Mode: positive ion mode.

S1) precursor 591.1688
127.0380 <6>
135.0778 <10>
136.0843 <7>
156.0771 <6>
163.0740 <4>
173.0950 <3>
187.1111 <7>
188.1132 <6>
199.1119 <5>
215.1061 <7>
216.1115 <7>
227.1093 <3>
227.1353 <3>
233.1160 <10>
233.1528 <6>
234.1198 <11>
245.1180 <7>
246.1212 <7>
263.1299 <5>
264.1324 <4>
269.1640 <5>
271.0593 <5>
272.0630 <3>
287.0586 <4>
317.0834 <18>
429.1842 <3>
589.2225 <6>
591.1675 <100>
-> Likely formula C26H32O14 ([M+Na]+, ion C26H32NaO14+). A better scan would help confirm this. Confidence 0.87. RT = 239 s.
Peaks:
- m/z 127.0380 C6H7O3+
- m/z 135.0778 C7H12NaO+
- m/z 163.0740 C10H11O2+
- m/z 173.0950 C12H13O+
- m/z 187.1111 C13H15O+
- m/z 199.1119 C14H15O+
- m/z 215.1061 C14H15O2+
- m/z 216.1115 C12H17NaO2+•
- m/z 233.1160 C14H17O3+
- m/z 233.1528 C15H21O2+
- m/z 246.1212 C13H19NaO3+•
- m/z 271.0593 C15H11O5+
- m/z 317.0834 C11H18NaO9+
- m/z 591.1675 precursor

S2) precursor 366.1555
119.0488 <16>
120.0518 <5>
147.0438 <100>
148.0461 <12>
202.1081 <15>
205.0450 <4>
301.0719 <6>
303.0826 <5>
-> Unassigned. RT = 242 s

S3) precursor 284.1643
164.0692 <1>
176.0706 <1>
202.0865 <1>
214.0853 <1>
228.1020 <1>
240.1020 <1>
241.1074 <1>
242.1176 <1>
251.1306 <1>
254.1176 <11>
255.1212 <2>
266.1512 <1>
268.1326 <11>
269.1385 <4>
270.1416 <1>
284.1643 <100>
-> Likely formula C18H21NO2 ([M+H]+, ion C18H22NO2+). Confidence 0.81. RT = 248 s.
Peaks:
- m/z 176.0706 C10H10NO2+
- m/z 202.0865 C12H12NO2+
- m/z 214.0853 C13H12NO2+
- m/z 228.1020 C14H14NO2+
- m/z 240.1020 C15H14NO2+
- m/z 242.1176 C15H16NO2+
- m/z 254.1176 C16H16NO2+
- m/z 268.1326 C17H18NO2+
- m/z 284.1643 precursor

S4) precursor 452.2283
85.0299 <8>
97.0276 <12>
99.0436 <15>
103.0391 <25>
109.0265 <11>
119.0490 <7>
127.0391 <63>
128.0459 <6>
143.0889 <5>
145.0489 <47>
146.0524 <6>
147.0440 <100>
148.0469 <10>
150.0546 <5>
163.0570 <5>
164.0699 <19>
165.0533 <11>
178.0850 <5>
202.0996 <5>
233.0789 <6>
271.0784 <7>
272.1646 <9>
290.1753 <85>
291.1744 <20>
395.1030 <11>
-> Tentative composition C23H34NO8+. Confidence 0.67. RT = 252 s.
Peaks:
- m/z 97.0276 C5H5O2+
- m/z 99.0436 C5H7O2+
- m/z 103.0391 C4H7O3+
- m/z 119.0490 C8H7O+
- m/z 127.0391 C6H7O3+
- m/z 145.0489 C6H9O4+
- m/z 147.0440 C9H7O2+
- m/z 150.0546 C8H8NO2+
- m/z 164.0699 C9H10NO2+
- m/z 165.0533 C9H9O3+
- m/z 178.0850 C10H12NO2+
- m/z 272.1646 C17H22NO2+
- m/z 290.1753 C17H24NO3+
- m/z 291.1744 C21H23O+

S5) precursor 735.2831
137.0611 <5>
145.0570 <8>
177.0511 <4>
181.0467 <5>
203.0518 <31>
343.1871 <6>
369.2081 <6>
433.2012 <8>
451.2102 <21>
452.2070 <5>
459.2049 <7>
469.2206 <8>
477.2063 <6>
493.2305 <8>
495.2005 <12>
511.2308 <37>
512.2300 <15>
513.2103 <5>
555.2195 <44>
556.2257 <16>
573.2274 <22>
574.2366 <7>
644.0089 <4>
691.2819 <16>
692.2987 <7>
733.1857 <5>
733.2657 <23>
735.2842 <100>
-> Tentatively Nomilinic acid glycoside, CC(=O)OC(CC(=O)O)C1(C)C(C(C)(C)O)CC(=O)C2(C)C1CCC(C)(C(OC1OC(CO)C(O)C(O)C1O)c1ccoc1)C21OC1C(=O)O or a related isomer (C34H48O16, [M+Na]+). Confidence 0.51. RT = 258 s.
Peaks:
- m/z 177.0511 C8H10NaO3+
- m/z 181.0467 C7H10NaO4+
- m/z 203.0518 C6H12NaO6+
- m/z 343.1871 C19H28NaO4+
- m/z 459.2049 C18H35O13+
- m/z 477.2063 C23H34NaO9+
- m/z 555.2195 C28H36NaO10+
- m/z 573.2274 C28H38NaO11+
- m/z 574.2366 C28H39NaO11+•
- m/z 735.2842 precursor
Structure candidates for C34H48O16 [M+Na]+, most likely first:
- Nomilinic acid glycoside, CC(=O)OC(CC(=O)O)C1(C)C(C(C)(C)O)CC(=O)C2(C)C1CCC(C)(C(OC1OC(CO)C(O)C(O)C1O)c1ccoc1)C21OC1C(=O)O: 0.14
- something else: 0.86

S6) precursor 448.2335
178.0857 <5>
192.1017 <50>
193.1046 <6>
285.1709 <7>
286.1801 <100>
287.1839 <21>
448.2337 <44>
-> Mass differences fit C6H10O5 to 286.1801. Candidate ion formulas, none certain: C24H34NO7+ (score 0.84, explains 88%). Under C24H34NO7+: assigned ions: 286.1801 C18H24NO2+, 192.1017 C11H14NO2+, 178.0857 C10H12NO2+. RT = 259 s

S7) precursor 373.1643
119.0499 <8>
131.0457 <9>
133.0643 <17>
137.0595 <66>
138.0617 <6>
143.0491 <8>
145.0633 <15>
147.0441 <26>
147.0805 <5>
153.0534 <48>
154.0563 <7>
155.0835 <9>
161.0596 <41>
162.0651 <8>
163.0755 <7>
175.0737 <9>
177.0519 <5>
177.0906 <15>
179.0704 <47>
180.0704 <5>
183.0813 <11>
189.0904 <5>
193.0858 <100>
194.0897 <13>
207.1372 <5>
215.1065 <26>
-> Tentatively COc1cc(CCC(=O)CC(O)CCc2cc(O)c(O)c(OC)c2)ccc1O (C21H26O7, [M+H-H2O]+). Confidence 0.52. RT = 266 s.
Peaks:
- m/z 133.0643 C9H9O+
- m/z 137.0595 C8H9O2+
- m/z 143.0491 C10H7O+
- m/z 147.0441 C9H7O2+
- m/z 147.0805 C10H11O+
- m/z 153.0534 C8H9O3+
- m/z 161.0596 C10H9O2+
- m/z 163.0755 C10H11O2+
- m/z 177.0906 C11H13O2+
- m/z 179.0704 C10H11O3+
- m/z 189.0904 C12H13O2+
- m/z 193.0858 C11H13O3+
- m/z 207.1372 C13H19O2+
- m/z 215.1065 C14H15O2+
Structure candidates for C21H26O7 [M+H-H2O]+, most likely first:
- COc1cc(CCC(=O)CC(O)CCc2cc(O)c(O)c(OC)c2)ccc1O: 0.52
- something else: 0.48

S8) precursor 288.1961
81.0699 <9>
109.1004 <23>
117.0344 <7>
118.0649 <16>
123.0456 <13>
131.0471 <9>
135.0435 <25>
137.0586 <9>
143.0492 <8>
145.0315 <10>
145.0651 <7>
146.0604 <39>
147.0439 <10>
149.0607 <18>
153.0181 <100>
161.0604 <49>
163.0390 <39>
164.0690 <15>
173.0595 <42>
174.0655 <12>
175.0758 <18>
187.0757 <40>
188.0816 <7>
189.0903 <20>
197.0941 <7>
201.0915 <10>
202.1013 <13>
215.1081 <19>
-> Tentative composition C18H26NO2+. RT = 267 s

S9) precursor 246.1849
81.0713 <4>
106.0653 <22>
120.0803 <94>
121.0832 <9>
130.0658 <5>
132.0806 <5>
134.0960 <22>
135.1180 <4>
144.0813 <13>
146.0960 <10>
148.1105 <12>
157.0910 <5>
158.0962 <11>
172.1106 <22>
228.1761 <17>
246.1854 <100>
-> Tentative composition C16H24NO+. The call may need more than this one scan. Confidence 0.61. RT = 269 s.
Peaks:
- m/z 106.0653 C7H8N+
- m/z 120.0803 C8H10N+
- m/z 130.0658 C9H8N+
- m/z 132.0806 C9H10N+
- m/z 134.0960 C9H12N+
- m/z 144.0813 C10H10N+
- m/z 146.0960 C10H12N+
- m/z 158.0962 C11H12N+
- m/z 246.1854 precursor
Structure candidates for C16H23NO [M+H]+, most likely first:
- alpha-PHP, CCCCC(C(=O)c1ccccc1)N1CCCC1: 0.25
- something else: 0.75

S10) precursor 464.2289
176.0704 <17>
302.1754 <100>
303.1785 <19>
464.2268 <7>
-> Tentative composition C24H34NO8+. Confidence 0.78. RT = 271 s.
Peaks:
- m/z 176.0704 C10H10NO2+
- m/z 302.1754 C18H24NO3+
- m/z 464.2268 precursor

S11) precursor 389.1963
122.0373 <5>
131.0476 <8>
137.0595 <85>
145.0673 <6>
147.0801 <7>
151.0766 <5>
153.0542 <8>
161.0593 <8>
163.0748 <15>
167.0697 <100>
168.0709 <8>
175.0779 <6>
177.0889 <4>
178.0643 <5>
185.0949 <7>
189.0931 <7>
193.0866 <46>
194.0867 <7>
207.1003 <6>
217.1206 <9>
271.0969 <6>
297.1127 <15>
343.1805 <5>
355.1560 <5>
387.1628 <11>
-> Likely formula C22H28O6 ([M+H]+, ion C22H29O6+). Confidence 0.71. RT = 275 s.
Peaks:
- m/z 137.0595 C8H9O2+
- m/z 147.0801 C10H11O+
- m/z 153.0542 C8H9O3+
- m/z 161.0593 C10H9O2+
- m/z 163.0748 C10H11O2+
- m/z 167.0697 C9H11O3+
- m/z 185.0949 C13H13O+
- m/z 207.1003 C12H15O3+
- m/z 271.0969 C16H15O4+

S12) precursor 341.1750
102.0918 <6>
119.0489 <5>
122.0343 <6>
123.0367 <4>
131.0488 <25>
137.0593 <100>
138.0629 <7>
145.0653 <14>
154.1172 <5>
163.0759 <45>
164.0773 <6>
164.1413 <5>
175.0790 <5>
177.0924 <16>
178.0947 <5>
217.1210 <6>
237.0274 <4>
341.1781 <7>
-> Ion formula C21H25O4+; adduct and structure open. A better scan would help confirm this. Confidence 0.98. RT = 277 s.
Peaks:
- m/z 119.0489 C8H7O+
- m/z 131.0488 C9H7O+
- m/z 137.0593 C8H9O2+
- m/z 145.0653 C10H9O+
- m/z 163.0759 C10H11O2+
- m/z 217.1210 C14H17O2+

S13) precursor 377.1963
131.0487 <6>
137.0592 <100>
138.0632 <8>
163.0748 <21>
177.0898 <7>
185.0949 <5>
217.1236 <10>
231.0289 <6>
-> [M+H]+ of C21H28O6, probably Octahydrocurcumin, COc1cc(CCC(O)CC(O)CCc2ccc(O)c(OC)c2)ccc1O. Confidence 0.78. RT = 278 s.
Peaks:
- m/z 131.0487 C9H7O+
- m/z 137.0592 C8H9O2+ (*Cc1ccc(O)c(OC)c1)
- m/z 163.0748 C10H11O2+
- m/z 177.0898 C11H13O2+
- m/z 185.0949 C13H13O+
Structure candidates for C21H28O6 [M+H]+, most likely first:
- Octahydrocurcumin, COc1cc(CCC(O)CC(O)CCc2ccc(O)c(OC)c2)ccc1O: 0.78
- something else: 0.22

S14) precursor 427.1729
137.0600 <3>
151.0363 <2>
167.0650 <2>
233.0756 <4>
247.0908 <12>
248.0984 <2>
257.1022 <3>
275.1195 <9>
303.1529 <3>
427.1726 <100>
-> Ion formula C22H28NaO7+; adduct and structure open. Another ion of the same compound would help confirm this. RT = 285 s

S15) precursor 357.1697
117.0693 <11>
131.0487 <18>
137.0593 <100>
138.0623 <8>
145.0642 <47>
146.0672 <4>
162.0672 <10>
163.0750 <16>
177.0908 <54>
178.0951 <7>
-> [M+H-H2O]+ of C21H26O6, probably Hexahydrocurcumin, COc1cc(CCC(=O)CC(O)CCc2ccc(O)c(OC)c2)ccc1O. Class: Diarylheptanoids. Confidence 0.72. RT = 289 s.
Peaks:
- m/z 117.0693 C9H9+
- m/z 131.0487 C9H7O+
- m/z 137.0593 C8H9O2+ (*Cc1ccc(O)c(OC)c1)
- m/z 145.0642 C10H9O+
- m/z 162.0672 C10H10O2+•
- m/z 163.0750 C10H11O2+
- m/z 177.0908 C11H13O2+
Structure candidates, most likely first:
- Hexahydrocurcumin, COc1cc(CCC(=O)CC(O)CCc2ccc(O)c(OC)c2)ccc1O as [M+H-H2O]+: 0.72
- Gingerenone A, COc1cc(CCC=CC(=O)CCc2ccc(O)c(OC)c2)ccc1O as [M+H]+: 0.04
- something else: 0.24

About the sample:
Source given for the study: food metagenome
MS platform: maXis
Method: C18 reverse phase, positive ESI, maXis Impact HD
Material: beverage
Extract: ethanol-water
Study: GFOP - Food - Plate1-26;28
Tags: Food, Global FoodOmics, GFOP, Beverage
